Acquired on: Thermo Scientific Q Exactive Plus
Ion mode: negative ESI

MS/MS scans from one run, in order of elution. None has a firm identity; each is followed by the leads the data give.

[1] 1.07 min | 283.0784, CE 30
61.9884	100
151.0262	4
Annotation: Best ion formula, uncertain: C8H15N2O9-. A better scan would help confirm this. Confidence 0.70.

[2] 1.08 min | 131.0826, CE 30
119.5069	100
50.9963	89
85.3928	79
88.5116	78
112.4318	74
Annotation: Ion formula C5H11N2O2-; adduct and structure open. A better scan would help confirm this. Much of the strong signal is not assigned to this ion.

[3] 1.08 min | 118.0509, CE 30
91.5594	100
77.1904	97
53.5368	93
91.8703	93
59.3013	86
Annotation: Ion formula C4H8NO3-; adduct and structure open. A better scan would help confirm this. Much of the strong signal is not assigned to this ion. The spectrum may be mixed.

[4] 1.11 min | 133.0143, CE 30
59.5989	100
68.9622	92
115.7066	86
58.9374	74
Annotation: Ion formula C4H5O5-; adduct and structure open. A better scan would help confirm this. Much of the strong signal is not assigned to this ion.

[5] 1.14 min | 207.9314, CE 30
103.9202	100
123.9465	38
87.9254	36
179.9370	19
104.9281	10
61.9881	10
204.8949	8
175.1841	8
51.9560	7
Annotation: Reads as inorganic or metal-containing ion. Confidence 0.80.

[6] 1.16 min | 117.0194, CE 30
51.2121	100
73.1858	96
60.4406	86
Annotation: Ion formula C4H5O4-; adduct and structure open. A better scan would help confirm this. Much of the strong signal is not assigned to this ion.

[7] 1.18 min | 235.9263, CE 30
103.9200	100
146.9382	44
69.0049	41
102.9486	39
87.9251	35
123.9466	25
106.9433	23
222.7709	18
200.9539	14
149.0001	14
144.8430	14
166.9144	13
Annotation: Reads as inorganic or metal-containing ion. Confidence 0.80.

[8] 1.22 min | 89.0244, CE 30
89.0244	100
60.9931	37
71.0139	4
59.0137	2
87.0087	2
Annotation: [M-H]- of C3H6O3; probably Dihydroxyacetone, O=C(CO)CO or a near isomer. Confidence 0.72.
Peaks:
- 59.0137: C2H3O2- (CH2O lost)
- 60.9931: CHO3- (C2H4 lost)
- 71.0139: C3H3O2- (H2O lost)
- 89.0244: C3H5O3- (precursor)
Candidates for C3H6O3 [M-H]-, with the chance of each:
- Dihydroxyacetone, O=C(CO)CO, p=18%
- Lactic acid, CC(O)C(=O)O, p=15%
- 3-hydroxypropionic acid, O=C(O)CCO, p=7%
- not listed, p=60%

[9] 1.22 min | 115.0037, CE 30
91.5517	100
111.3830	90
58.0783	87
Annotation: Best ion formula, uncertain: C4H3O4-. A better scan would help confirm this. Much of the strong signal is not assigned to this ion.

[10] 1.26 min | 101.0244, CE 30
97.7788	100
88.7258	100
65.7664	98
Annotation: Ion formula C4H5O3-; adduct and structure open. A better scan would help confirm this. Much of the strong signal is not assigned to this ion.

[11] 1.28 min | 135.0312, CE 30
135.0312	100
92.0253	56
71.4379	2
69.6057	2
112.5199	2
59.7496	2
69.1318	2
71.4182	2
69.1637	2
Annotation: Ion formula C5H3N4O-; adduct and structure open. A better scan would help confirm this. Confidence 0.98.
Peaks:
- 92.0253: C4H2N3- (HNCO lost)
- 135.0312: C5H3N4O- (precursor)

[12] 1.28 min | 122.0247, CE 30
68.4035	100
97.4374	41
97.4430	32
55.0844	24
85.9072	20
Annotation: Ion formula C6H4NO2-; adduct and structure open. A better scan would help confirm this. Much of the strong signal is not assigned to this ion.

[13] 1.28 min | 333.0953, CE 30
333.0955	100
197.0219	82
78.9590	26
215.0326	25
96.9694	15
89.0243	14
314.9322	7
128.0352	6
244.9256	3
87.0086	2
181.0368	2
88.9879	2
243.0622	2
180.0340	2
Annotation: [M-H]- of C10H23O10P; best candidate, uncertain: O=P(O)(OCC(CO)(CO)CO)OCC(CO)(CO)CO. Confidence 0.56.
Peaks:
- 78.9590: O3P-
- 89.0243: C3H5O3-
- 96.9694: H2O4P-
- 197.0219: C5H10O6P-
- 215.0326: C5H12O7P-
- 333.0955: C10H22O10P- (precursor)
Candidates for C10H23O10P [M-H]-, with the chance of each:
- O=P(O)(OCC(CO)(CO)CO)OCC(CO)(CO)CO, p=56%
- not listed, p=44%

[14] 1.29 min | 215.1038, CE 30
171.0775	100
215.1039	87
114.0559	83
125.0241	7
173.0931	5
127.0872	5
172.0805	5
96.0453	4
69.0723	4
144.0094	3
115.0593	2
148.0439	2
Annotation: [M-H]- of C9H16N2O4; probably H-thr-pro-oh, CC(O)C(N)C(=O)N1CCCC1C(=O)O or a near isomer. Class: Carboxylic acids and derivatives. Confidence 0.79.
Peaks:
- 96.0453: C5H6NO-
- 114.0559: C5H8NO2-
- 125.0241: C6H5O3- (C3H10N2O lost)
- 127.0872: C6H11N2O- (C3H4O3 lost)
- 171.0775: C7H11N2O3- (C2H4O lost)
- 173.0931: C7H13N2O3- (C2H2O lost)
- 215.1039: C9H15N2O4- (precursor)
Candidates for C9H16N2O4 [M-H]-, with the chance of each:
- H-thr-pro-oh, CC(O)C(N)C(=O)N1CCCC1C(=O)O, p=79%
- CC(O)C(N)C(=O)OC(=O)C1CCCN1, p=4%
- not listed, p=17%

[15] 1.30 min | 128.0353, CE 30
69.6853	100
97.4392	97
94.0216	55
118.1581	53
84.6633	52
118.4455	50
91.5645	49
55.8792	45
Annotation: Best ion formula, uncertain: C5H6NO3-. Possibly formed in the source. Much of the strong signal is not assigned to this ion.

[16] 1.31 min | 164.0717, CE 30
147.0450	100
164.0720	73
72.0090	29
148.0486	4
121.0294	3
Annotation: [M-H]- of C9H11NO2; best candidate, uncertain: Phenylalanine, NC(Cc1ccccc1)C(=O)O. Confidence 0.52.
Peaks:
- 72.0090: C2H2NO2- (C7H8 lost)
- 147.0450: C9H7O2- (NH3 lost)
- 164.0720: C9H10NO2- (precursor)
Candidates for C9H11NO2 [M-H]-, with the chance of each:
- Phenylalanine, NC(Cc1ccccc1)C(=O)O, p=52%
- not listed, p=48%

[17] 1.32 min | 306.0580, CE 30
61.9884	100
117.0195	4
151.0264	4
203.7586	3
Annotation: Reads as inorganic or metal-containing ion. A better scan would help confirm this. Confidence 0.78.

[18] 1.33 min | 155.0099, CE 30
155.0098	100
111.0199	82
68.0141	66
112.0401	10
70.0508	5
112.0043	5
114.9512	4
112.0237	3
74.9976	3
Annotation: Likely 2,4-dihydroxypyrimidine-5-carboxylic acid, O=C(O)c1c[nH]c(=O)[nH]c1=O (C5H4N2O4, [M-H]-). Class: Diazines. Confidence 0.76.
Peaks:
- 68.0141: C3H2NO- (C2HNO3 lost)
- 111.0199: C4H3N2O2- (CO2 lost)
- 112.0043: C4H2NO3- (HNCO lost)
- 155.0098: C5H3N2O4- (precursor)
Candidates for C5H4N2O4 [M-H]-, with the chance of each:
- 2,4-dihydroxypyrimidine-5-carboxylic acid, O=C(O)c1c[nH]c(=O)[nH]c1=O, p=76%
- 3,6-dioxo-1,2-dihydropyridazine-4-carboxylic acid, O=C(O)c1cc(=O)[nH][nH]c1=O, p=4%
- not listed, p=20%

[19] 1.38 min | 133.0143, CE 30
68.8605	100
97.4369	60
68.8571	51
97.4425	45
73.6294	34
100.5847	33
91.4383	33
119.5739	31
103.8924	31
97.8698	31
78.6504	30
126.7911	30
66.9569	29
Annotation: Ion formula C4H5O5-; adduct and structure open. Much of the strong signal is not assigned to this ion.
